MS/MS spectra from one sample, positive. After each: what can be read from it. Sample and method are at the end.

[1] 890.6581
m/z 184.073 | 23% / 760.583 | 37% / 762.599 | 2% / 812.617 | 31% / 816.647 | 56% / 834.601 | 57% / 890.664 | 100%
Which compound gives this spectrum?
Best ion formula, uncertain: C52H93NO8P+. This scan alone may not settle the call. Elutes at 7.0 min.
Peak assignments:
- m/z 184.073 C5H15NO4P+
- m/z 812.617 C46H87NO8P+ (C6H6 lost)
- m/z 834.601 C48H85NO8P+ (C4H8 lost)
- m/z 890.664 C52H93NO8P+ precursor

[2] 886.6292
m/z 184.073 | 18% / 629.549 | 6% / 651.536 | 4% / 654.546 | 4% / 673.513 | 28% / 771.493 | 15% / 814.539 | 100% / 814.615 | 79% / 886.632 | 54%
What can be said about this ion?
Best ion formula, uncertain: C52H89NO8P+. This scan alone may not settle the call. Elutes at 6.9 min.
Peak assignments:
- m/z 184.073 C5H15NO4P+
- m/z 629.549 C41H73O4+
- m/z 673.513 C38H74O7P+
- m/z 771.493 C45H72O8P+ (C7H17N lost)
- m/z 814.539 C47H77NO8P+ (C5H12 lost)
- m/z 886.632 C52H89NO8P+ precursor

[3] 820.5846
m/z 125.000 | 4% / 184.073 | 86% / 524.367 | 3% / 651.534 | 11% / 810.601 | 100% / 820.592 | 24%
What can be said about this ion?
Best ion formula, uncertain: C47H83NO8P+. Elutes at 6.8 min.

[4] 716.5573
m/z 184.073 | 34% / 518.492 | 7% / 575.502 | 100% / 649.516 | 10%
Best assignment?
Likely formula C40H78NO7P ([M+H]+, ion C40H79NO7P+). Likely class: Glycerophospholipids. Elutes at 6.3 min.
Peak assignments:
- m/z 184.073 C5H15NO4P+
- m/z 518.492 C34H64NO2+ (C6H15O5P lost)
- m/z 575.502 C37H67O4+ (C3H12NO3P lost)
- m/z 649.516 C36H74O7P+ (C4H5N lost)

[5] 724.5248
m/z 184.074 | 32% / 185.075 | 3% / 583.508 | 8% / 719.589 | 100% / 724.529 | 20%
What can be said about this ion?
Best ion formula, uncertain: C41H75NO7P+. Some main peaks are unassigned, so the spectrum may be mixed. Elutes at 6.4 min.

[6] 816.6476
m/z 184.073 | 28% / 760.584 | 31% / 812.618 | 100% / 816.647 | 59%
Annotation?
Best ion formula, uncertain: C46H91NO8P+. Elutes at 7.0 min.

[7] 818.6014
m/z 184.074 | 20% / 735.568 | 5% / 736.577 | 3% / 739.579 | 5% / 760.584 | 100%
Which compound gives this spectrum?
Best ion formula, uncertain: C48H85NO7P+. Elutes at 6.5 min.

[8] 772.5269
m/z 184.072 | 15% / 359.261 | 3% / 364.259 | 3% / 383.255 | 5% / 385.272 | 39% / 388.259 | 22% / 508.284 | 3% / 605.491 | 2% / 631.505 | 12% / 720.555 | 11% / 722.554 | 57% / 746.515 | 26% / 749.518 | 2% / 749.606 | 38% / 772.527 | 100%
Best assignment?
Best ion formula, uncertain: C45H75NO7P+. Elutes at 6.2 min.

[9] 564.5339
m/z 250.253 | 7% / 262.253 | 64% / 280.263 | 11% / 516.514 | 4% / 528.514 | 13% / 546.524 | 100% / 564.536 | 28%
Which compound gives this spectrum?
Tentatively the lipid Cer 36:2;O2 (C36H69NO3, [M+H]+). Elutes at 6.9 min.
Peak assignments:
- m/z 250.253 C17H32N+
- m/z 262.253 C18H32N+
- m/z 280.263 C18H34NO+
- m/z 528.514 C36H66NO+ (2 H2O lost)
- m/z 546.524 C36H68NO2+ (H2O lost)
- m/z 564.536 C36H70NO3+ precursor

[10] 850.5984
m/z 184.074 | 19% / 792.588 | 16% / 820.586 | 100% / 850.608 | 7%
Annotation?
Likely formula C48H84NO9P ([M+H]+, ion C48H85NO9P+). Elutes at 6.4 min.
Peak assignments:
- m/z 184.074 C5H15NO4P+
- m/z 792.588 C46H83NO7P+ (C2H2O2 lost)
- m/z 820.586 C47H83NO8P+ (CH2O lost)

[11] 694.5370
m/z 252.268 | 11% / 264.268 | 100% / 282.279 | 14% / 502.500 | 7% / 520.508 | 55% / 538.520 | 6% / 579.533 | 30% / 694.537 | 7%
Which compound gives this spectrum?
Best ion formula, uncertain: C37H77NO8P+. This scan alone may not settle the call. Elutes at 6.8 min.
Peak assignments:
- m/z 252.268 C17H34N+
- m/z 264.268 C18H34N+
- m/z 282.279 C18H36NO+
- m/z 502.500 C34H64NO+ (C3H13O7P lost)
- m/z 520.508 C34H66NO2+ (C3H11O6P lost)
- m/z 538.520 C34H68NO3+ (C3H9O5P lost)
- m/z 694.537 C37H77NO8P+ precursor

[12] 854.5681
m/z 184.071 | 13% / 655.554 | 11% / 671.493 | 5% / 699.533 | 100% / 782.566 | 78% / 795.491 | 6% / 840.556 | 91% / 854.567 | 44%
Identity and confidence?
Best ion formula, uncertain: C50H81NO8P+. This scan alone may not settle the call. Elutes at 6.2 min.
Peak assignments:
- m/z 840.556 C49H79NO8P+ (CH2 lost)
- m/z 854.567 C50H81NO8P+ precursor

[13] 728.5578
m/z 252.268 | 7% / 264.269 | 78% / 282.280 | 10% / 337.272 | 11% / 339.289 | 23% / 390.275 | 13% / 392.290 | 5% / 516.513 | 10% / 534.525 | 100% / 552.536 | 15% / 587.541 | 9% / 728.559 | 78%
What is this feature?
Tentatively the lipid PE O-36:3 (C41H78NO7P, [M+H]+). This scan alone may not settle the call. Elutes at 7.2 min.
Peak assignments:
- m/z 252.268 C17H34N+
- m/z 264.269 C18H34N+
- m/z 282.280 C18H36NO+
- m/z 337.272 C21H37O3+
- m/z 339.289 C21H39O3+
- m/z 390.275 C20H41NO4P+
- m/z 392.290 C20H43NO4P+
- m/z 516.513 C35H66NO+
- m/z 534.525 C35H68NO2+ (C6H11O5P lost)
- m/z 552.536 C35H70NO3+ (C6H9O4P lost)
- m/z 587.541 C39H71O3+ (C2H8NO4P lost)
- m/z 728.559 C41H79NO7P+ precursor

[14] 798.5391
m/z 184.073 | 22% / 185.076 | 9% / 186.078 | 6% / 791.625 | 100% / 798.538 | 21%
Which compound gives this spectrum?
Composition C45H78NNaO7P+; not identified further. This ion alone may not settle the call. Some main peaks are unassigned, so the spectrum may be mixed. Elutes at 7.2 min.

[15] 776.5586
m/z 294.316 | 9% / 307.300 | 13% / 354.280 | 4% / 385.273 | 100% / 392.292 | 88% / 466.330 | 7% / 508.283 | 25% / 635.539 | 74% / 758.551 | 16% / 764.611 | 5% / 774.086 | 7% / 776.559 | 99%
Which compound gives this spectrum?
Tentatively the lipid PE O-40:7 (C45H78NO7P, [M+H]+). Elutes at 7.1 min.
Peak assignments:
- m/z 294.316 C20H40N+
- m/z 307.300 C21H39O+
- m/z 354.280 C24H36NO+
- m/z 392.292 C20H43NO4P+
- m/z 508.283 C27H43NO6P+
- m/z 635.539 C43H71O3+ (C2H8NO4P lost)
- m/z 758.551 C45H77NO6P+ (H2O lost)
- m/z 776.559 C45H79NO7P+ precursor

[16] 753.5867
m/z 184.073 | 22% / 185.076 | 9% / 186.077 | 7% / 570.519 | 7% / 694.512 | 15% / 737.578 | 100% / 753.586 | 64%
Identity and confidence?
Best ion formula, uncertain: C41H83N2NaO6P+. This scan alone may not settle the call. Elutes at 6.4 min.

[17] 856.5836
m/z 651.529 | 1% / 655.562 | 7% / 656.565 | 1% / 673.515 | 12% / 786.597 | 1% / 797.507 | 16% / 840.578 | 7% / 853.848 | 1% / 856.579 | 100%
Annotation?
Likely formula C48H84NO8P ([M+Na]+, ion C48H84NNaO8P+). Likely class: Glycerophospholipids. Elutes at 6.7 min.
Peak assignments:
- m/z 797.507 C45H75NaO8P+ (C3H9N lost)
- m/z 856.579 C48H84NNaO8P+ precursor

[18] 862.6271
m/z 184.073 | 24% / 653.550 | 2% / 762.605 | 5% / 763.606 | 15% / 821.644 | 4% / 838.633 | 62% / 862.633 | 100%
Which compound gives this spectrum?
Best ion formula, uncertain: C50H89NO8P+. Elutes at 7.1 min.

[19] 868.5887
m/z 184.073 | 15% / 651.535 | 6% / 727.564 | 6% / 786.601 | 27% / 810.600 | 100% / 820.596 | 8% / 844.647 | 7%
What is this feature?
Best ion formula, uncertain: C51H83NO8P+. Elutes at 6.8 min.

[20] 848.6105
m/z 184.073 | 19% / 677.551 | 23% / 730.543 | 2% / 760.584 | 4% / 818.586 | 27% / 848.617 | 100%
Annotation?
Best ion formula, uncertain: C49H87NO8P+. Elutes at 6.9 min.
Peak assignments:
- m/z 184.073 C5H15NO4P+
- m/z 730.543 C47H72NO5+ (C2H15O3P lost)
- m/z 818.586 C48H83O8P+•
- m/z 848.617 C49H87NO8P+ precursor

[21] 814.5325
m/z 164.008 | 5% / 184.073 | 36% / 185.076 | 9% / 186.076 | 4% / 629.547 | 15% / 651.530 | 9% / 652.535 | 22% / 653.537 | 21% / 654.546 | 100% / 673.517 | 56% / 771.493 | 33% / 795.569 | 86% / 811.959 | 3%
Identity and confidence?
Best ion formula, uncertain: C45H78NNaO8P+. Likely class: Glycerophospholipids. Elutes at 6.9 min.
Peak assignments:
- m/z 164.008 C2H8NNaO4P+
- m/z 771.493 C43H73NaO8P+ (C2H5N lost)

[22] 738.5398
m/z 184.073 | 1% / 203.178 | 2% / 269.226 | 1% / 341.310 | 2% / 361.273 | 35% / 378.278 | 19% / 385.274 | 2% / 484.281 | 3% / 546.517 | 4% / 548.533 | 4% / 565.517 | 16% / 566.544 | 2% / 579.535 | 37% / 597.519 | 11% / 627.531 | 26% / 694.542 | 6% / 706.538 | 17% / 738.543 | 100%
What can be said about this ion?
Best ion formula, uncertain: C42H77NO7P+. Elutes at 6.9 min.
Peak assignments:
- m/z 203.178 C15H23+
- m/z 361.273 C23H37O3+
- m/z 385.274 C25H37O3+
- m/z 484.281 C25H43NO6P+
- m/z 565.517 C36H69O4+ (C6H8NO3P lost)
- m/z 579.535 C37H71O4+ (C5H6NO3P lost)
- m/z 627.531 C41H71O4+ (CH6NO3P lost)
- m/z 738.543 C42H77NO7P+ precursor

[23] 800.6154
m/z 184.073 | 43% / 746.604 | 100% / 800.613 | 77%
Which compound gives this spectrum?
Likely formula C45H86NO8P ([M+H]+, ion C45H87NO8P+). Likely class: Glycerophospholipids. Elutes at 7.0 min.
Peak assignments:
- m/z 184.073 C5H15NO4P+
- m/z 746.604 C42H85NO7P+ (C3H2O lost)
- m/z 800.613 C45H87NO8P+ precursor

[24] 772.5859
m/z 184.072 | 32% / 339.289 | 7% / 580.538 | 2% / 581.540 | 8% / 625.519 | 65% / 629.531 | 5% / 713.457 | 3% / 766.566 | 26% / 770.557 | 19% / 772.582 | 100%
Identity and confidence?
Likely formula C43H82NO8P ([M+H]+, ion C43H83NO8P+). Likely class: Glycerophospholipids. Elutes at 6.4 min.
Peak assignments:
- m/z 184.072 C5H15NO4P+
- m/z 339.289 C21H39O3+
- m/z 772.582 C43H83NO8P+ precursor

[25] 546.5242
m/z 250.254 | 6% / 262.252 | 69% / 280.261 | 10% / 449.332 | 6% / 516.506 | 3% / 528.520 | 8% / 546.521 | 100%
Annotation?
Tentative formulas, best first: C36H68NO2+ 0.67. Under C36H68NO2+: fragments: 262.252 C18H32N+, 250.254 C17H32N+. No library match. Elutes at 7.0 min.

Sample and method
Sample origin: Mus musculus
Time: 1 year old
Material: retinal tissue
Genotype: Abca1/Abcg1 double knockout, rod specific
Study: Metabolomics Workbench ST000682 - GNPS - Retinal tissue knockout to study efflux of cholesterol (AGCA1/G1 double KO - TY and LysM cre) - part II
Tags: Metabolomics Workbench, ST000682, MS analysis
